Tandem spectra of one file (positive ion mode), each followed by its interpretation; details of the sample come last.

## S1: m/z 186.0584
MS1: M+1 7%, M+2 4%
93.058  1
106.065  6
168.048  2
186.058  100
Best ion formula, uncertain: C8H12NO2S+. This spectrum alone may not be enough to confirm it. Observed at 5.5 min. CE 30.
Fragment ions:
  186.058 C8H12NO2S+ precursor
  168.048 C8H10NOS+ (loss of H2O)
  106.065 C7H8N+ (loss of CH4O2S)
  93.058 C6H7N+•

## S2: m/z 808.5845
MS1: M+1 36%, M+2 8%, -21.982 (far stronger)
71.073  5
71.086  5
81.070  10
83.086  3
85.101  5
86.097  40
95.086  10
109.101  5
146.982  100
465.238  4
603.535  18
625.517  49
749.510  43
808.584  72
Ion C44H84NNaO8P+, likely [M+Na]+ of C44H84NO8P; structure open. Likely class: Glycerophospholipids. Observed at 5.6 min. CE 30.
Fragment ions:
  808.584 C44H84NNaO8P+ precursor
  749.510 C41H75NaO8P+ (loss of C3H9N)
  603.535 C39H71O4+
  146.982 C2H5NaO4P+
  109.101 C8H13+
  95.086 C7H11+
  86.097 C5H12N+
  85.101 C6H13+
  81.070 C6H9+
  71.086 C5H11+

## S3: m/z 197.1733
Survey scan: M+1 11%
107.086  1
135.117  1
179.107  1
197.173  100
The ion is C12H22NO+. The selected precursor is its M+1 isotope peak. Observed at 5.6 min. CE 30.

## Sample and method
Source: Arabidopsis thaliana
Instrument: Thermo Q Exactive HF hybrid Orbitrap
Method: lipidomics, CSH C18, positive mode
Material: plant tissue
Title: Arabidopsis Nit1 knockout metabolomics
